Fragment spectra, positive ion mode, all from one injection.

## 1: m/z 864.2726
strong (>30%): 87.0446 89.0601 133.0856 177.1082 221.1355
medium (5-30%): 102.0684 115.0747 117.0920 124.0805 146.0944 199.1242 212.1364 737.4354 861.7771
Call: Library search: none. No formula scored well. Low-mass fragments fit 117.0920 C6H13O2+, 89.0601 C4H9O2+, 87.0446 C4H7O2+. Often a marker: 89.0601 (polyethylene glycol unit); isomers are possible. tR 4.3 min.

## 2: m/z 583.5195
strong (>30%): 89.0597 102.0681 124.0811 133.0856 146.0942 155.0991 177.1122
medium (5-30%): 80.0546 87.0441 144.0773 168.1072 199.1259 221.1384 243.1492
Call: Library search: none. No formula scored well. Low-mass fragments fit 89.0597 C4H9O2+, 87.0441 C4H7O2+. Often a marker: 89.0597 (polyethylene glycol unit); isomers are possible. tR 4.3 min.

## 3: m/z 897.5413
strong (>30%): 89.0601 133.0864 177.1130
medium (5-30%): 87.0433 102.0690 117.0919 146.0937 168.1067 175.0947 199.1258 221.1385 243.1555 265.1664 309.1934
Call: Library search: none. No formula scored well. Low-mass fragments fit 133.0864 C6H13O3+, 117.0919 C6H13O2+, 89.0601 C4H9O2+, 87.0433 C4H7O2+. Often a marker: 133.0864 (polyethylene glycol unit), 89.0601 (polyethylene glycol unit); isomers are possible. tR 4.3 min.

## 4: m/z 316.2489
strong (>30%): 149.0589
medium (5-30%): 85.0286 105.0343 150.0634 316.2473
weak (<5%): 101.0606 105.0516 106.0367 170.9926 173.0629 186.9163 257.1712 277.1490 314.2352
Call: The ion is C17H34NO4+. A better scan would help confirm this. Estimated probability 0.97. tR 4.3 min.
Peak formulas, by exact mass: 316.2473 precursor; 149.0589 C9H9O2+; 105.0343 C7H5O+; 85.0286 C4H5O2+

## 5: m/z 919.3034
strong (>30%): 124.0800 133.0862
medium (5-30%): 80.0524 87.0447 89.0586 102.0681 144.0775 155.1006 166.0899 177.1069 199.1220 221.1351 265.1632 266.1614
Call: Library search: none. No formula scored well. Low-mass fragments fit 133.0862 C6H13O3+, 87.0447 C4H7O2+. Often a marker: 133.0862 (polyethylene glycol unit); isomers are possible. tR 4.3 min.

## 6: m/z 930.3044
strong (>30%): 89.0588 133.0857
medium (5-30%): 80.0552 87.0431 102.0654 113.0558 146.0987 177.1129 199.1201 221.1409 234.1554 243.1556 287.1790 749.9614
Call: Best ion formula, uncertain: C45H53KN3O16+. Another ion of the same compound would help confirm this. Estimated probability 0.67. tR 4.3 min.
Peak formulas, by exact mass: 221.1409 C11H22KN2+; 199.1201 C8H20KN2O+; 177.1129 C8H17O4+; 133.0857 C6H13O3+; 102.0654 C3H8N3O+

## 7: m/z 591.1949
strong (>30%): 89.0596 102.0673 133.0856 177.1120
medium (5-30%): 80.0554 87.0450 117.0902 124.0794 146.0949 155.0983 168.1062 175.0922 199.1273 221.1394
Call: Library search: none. No formula scored well. Low-mass fragments fit 89.0596 C4H9O2+, 87.0450 C4H7O2+. Often a marker: 89.0596 (polyethylene glycol unit); isomers are possible. tR 4.3 min.

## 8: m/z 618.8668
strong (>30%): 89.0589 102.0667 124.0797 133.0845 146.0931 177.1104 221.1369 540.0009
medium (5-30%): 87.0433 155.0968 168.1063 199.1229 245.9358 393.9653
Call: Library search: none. No formula scored well. Low-mass fragments fit 89.0589 C4H9O2+, 87.0433 C4H7O2+. Often a marker: 89.0589 (polyethylene glycol unit); isomers are possible. tR 4.3 min.

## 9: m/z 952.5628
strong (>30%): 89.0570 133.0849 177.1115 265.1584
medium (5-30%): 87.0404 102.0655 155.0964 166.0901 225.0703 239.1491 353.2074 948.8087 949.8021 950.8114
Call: Best ion formula, uncertain: C52H83KNO12+. Another ion of the same compound would help confirm this. tR 4.3 min.

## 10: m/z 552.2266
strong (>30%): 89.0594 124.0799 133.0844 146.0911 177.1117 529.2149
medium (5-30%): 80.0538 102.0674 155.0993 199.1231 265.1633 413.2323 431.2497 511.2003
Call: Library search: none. No formula scored well. Low-mass fragments fit 89.0594 C4H9O2+. Often a marker: 89.0594 (polyethylene glycol unit); isomers are possible. tR 4.4 min.

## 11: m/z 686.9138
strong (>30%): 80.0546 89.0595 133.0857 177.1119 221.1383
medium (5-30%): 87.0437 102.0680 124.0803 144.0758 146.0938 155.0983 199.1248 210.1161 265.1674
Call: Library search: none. No formula scored well. Low-mass fragments fit 89.0595 C4H9O2+, 87.0437 C4H7O2+. Often a marker: 89.0595 (polyethylene glycol unit); isomers are possible. tR 4.4 min.

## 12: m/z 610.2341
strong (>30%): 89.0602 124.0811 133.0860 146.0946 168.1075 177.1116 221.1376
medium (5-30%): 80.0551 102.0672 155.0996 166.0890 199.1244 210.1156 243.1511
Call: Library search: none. No formula scored well. Low-mass fragments fit 89.0602 C4H9O2+. Often a marker: 89.0602 (polyethylene glycol unit); isomers are possible. tR 4.4 min.

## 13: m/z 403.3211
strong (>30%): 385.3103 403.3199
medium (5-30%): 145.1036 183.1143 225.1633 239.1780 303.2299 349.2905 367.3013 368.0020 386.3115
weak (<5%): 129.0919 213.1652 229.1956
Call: C26H43O3+; most likely C26H42O3 as [M+H]+. No structure assigned. Estimated probability 0.89. tR 4.4 min.
Possible structures for C26H42O3 [M+H]+ (probability): CC(=O)C12CCCCC1CC1C3CC(C)C4(O)CC(O)CCC4(C)C3CCC12C (0.08); CC(CCCC(C)(C)O)C1CCC2C(=CC=C3CC(O)CCC3=O)CCCC21C (0.06); other (0.86)
Peak formulas, by exact mass: 403.3199 precursor; 385.3103 C26H41O2+ (H2O lost); 367.3013 C26H39O+ (2 H2O lost); 349.2905 C26H37+ (3 H2O lost); 229.1956 C17H25+; 213.1652 C16H21+; 129.0919 C7H13O2+

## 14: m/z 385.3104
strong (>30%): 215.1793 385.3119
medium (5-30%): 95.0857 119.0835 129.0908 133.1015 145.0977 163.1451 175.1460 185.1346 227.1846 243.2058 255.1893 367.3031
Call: Best ion formula, uncertain: C26H41O2+. tR 4.4 min.

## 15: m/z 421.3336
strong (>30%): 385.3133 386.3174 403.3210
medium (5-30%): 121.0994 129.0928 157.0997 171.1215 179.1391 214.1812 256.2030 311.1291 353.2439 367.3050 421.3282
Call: Best ion formula, uncertain: C26H45O4+. tR 4.4 min.

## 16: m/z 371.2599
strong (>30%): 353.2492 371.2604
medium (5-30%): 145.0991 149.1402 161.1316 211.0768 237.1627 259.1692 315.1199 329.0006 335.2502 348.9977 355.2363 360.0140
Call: Best ion formula, uncertain: C24H35O3+. tR 4.5 min.

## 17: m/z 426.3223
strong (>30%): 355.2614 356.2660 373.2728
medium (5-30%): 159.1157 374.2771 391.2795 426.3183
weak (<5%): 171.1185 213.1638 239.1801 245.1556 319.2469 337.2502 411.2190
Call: [M+NH4]+ of C24H40O5; a weak lead is cholic acid, CC(CCC(=O)O)C1CCC2C3C(O)CC4CC(O)CCC4(C)C3CC(O)C12C or something close to it. Class: Steroids and steroid derivatives. A better scan would help confirm this. Estimated probability 0.52. tR 4.5 min.
Possible structures for C24H40O5 [M+NH4]+ (probability): Muricholic acid, CC(CCC(=O)O)C1CCC2C3C(O)C(O)C4CC(O)CCC4(C)C3CCC12C (0.24); 1,3,12-Trihydroxycholan-24-oic acid, CC(CCC(=O)O)C1CCC2C3CCC4CC(O)CC(O)C4(C)C3CC(O)C12C (0.07); cholic acid, CC(CCC(=O)O)C1CCC2C3C(O)CC4CC(O)CCC4(C)C3CC(O)C12C (0.07); 1beta,3alpha,7alpha-Trihydroxy-5beta-cholan-24-oic Acid, CC(CCC(=O)O)C1CCC2C3C(O)CC4CC(O)CC(O)C4(C)C3CCC12C (0.03); other (0.59)
Peak formulas, by exact mass: 426.3183 precursor; 373.2728 C24H37O3+ (2 H2O + NH3 lost); 355.2614 C24H35O2+ (H9NO3 lost); 213.1638 C16H21+

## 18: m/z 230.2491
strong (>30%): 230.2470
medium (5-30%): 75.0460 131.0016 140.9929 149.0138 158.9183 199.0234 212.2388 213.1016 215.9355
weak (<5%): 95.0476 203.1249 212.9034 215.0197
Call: Best ion formula, uncertain: C14H32NO+. A better scan would help confirm this. tR 4.6 min.

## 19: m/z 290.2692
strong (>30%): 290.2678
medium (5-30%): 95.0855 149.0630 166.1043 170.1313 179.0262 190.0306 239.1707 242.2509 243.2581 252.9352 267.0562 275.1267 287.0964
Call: Best ion formula, uncertain: C16H36NO3+. A better scan would help confirm this. tR 4.7 min.

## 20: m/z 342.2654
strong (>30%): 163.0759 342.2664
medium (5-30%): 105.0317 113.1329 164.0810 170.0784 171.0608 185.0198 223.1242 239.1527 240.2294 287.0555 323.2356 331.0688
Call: Best ion formula, uncertain: C19H36NO4+. A better scan would help confirm this. tR 4.7 min.

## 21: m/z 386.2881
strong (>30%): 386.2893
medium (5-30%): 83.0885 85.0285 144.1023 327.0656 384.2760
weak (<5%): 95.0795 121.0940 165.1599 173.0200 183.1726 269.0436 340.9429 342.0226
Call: The ion is C21H40NO5+. A better scan would help confirm this. tR 4.7 min.

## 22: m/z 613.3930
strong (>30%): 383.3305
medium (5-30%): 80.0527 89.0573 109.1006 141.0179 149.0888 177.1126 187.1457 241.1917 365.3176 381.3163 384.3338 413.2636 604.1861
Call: The ion is C33H57O10+. A better scan would help confirm this. Some main peaks are unassigned, so the spectrum may be mixed. tR 4.8 min.

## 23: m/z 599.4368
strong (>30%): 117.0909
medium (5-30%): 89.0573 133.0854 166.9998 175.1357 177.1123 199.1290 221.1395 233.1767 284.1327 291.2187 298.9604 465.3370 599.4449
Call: Tentatively PPG (10), CC(O)COC(C)COC(C)COC(C)COC(C)COC(C)COC(C)COC(C)COC(C)COC(C)CO (C30H62O11, [M+H]+). Estimated probability 0.53. tR 4.8 min.
Possible structures for C30H62O11 [M+H]+ (probability): PPG (10), CC(O)COC(C)COC(C)COC(C)COC(C)COC(C)COC(C)COC(C)COC(C)COC(C)CO (0.53); CC(O)COC(C)COC(C)COC(C)COC(C)COCC(C)OCC(C)OCC(C)OCC(C)OCC(C)O (0.18); other (0.29)
Peak formulas, by exact mass: 221.1395 C10H21O5+; 177.1123 C8H17O4+; 133.0854 C6H13O3+; 117.0909 C6H13O2+

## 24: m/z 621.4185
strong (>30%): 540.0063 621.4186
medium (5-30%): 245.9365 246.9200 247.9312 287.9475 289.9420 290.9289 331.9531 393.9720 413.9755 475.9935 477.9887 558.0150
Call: Best ion formula, uncertain: C30H62NaO11+. Another ion of the same compound would help confirm this. Some main peaks are unassigned, so the spectrum may be mixed. tR 4.8 min.

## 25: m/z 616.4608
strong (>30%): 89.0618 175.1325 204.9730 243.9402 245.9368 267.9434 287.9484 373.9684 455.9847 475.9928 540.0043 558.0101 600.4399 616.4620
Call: Best ion formula, uncertain: C30H66NO11+. A better scan would help confirm this. Some main peaks are unassigned, so the spectrum may be mixed. tR 4.8 min.

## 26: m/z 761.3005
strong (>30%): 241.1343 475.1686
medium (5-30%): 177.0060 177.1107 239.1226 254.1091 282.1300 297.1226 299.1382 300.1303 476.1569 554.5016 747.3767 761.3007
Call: C39H45N4O12+; most likely C39H44N4O12 as [M+H]+. No structure assigned. A better scan would help confirm this. Estimated probability 0.72. tR 4.9 min.
Possible structures for C39H44N4O12 [M+H]+ (probability): Bilirubin glucuronide, C=CC1=C(C)C(=Cc2[nH]c(Cc3[nH]c(C=C4NC(=O)C(C)=C4C=C)c(C)c3CCC(=O)O)c(CCC(=O)OC3OC(C(=O)O)C(O)C(O)C3O)c2C)NC1=O (0.25); mono(glucosyluronic acid)bilirubin, C=CC1=C(C)C(=Cc2[nH]c(Cc3[nH]c(C=C4NC(=O)C(C)=C4C=C)c(C)c3CCC(=O)OC3OC(C(=O)O)C(O)C(O)C3O)c(CCC(=O)O)c2C)NC1=O (0.11); C=CC1=C(C)C(=Cc2[nH]c(Cc3[nH]c(C=C4NC(=O)C(C)=C4C=C)c(C)c3CCC(=O)O)c(CCC(=O)OC3C(O)OC(C(=O)O)C(O)C3O)c2C)NC1=O (0.05); C=CC1=C(C)C(=Cc2[nH]c(Cc3[nH]c(C=C4NC(=O)C(C)=C4C=C)c(C)c3CCC(=O)OC3C(O)C(O)OC(C(=O)O)C3O)c(CCC(=O)O)c2C)NC1=O (0.03); C=CC1=C(C)C(=CC2=NC(Cc3[nH]c(C=C4NC(=O)C(C)=C4C=C)c(C)c3CCC(=O)OC3OC(C(=O)O)C(O)C(O)C3O)C(CCC(=O)O)=C2C)NC1=O (0.03); other (0.53)
Peak formulas, by exact mass: 761.3007 precursor; 476.1569 C23H26NO10+; 475.1686 C18H27N4O11+; 300.1303 C10H22NO9+; 299.1382 C17H19N2O3+; 297.1226 C17H17N2O3+; 282.1300 C9H20N3O7+; 254.1091 C20H14+•; 241.1343 C15H17N2O+; 239.1226 C8H19N2O6+

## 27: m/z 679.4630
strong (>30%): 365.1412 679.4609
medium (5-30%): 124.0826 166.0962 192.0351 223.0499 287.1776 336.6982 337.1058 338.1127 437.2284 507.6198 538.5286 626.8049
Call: Best ion formula, uncertain: C33H68NaO12+. Another ion of the same compound would help confirm this. tR 5.1 min.

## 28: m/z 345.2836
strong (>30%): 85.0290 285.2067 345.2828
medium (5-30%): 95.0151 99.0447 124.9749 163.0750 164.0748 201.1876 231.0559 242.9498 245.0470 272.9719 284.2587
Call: Best ion formula, uncertain: C19H38NO4+. The selected precursor is its M+1 isotope peak. Estimated probability 0.64. tR 5.1 min.

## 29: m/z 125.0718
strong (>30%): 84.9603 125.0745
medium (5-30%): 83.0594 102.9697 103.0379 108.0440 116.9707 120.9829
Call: Best ion formula, uncertain: C6H9N2O+. A better scan would help confirm this. tR 5.1 min.

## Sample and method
Source: Homo sapiens
Acquired on: impact
Time: day 18
Method: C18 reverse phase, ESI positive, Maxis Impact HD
Extract: ethanol-water (9:1)
Clinical group: healthy
Material: feces
Dataset: Malawi Legume Study
MassIVE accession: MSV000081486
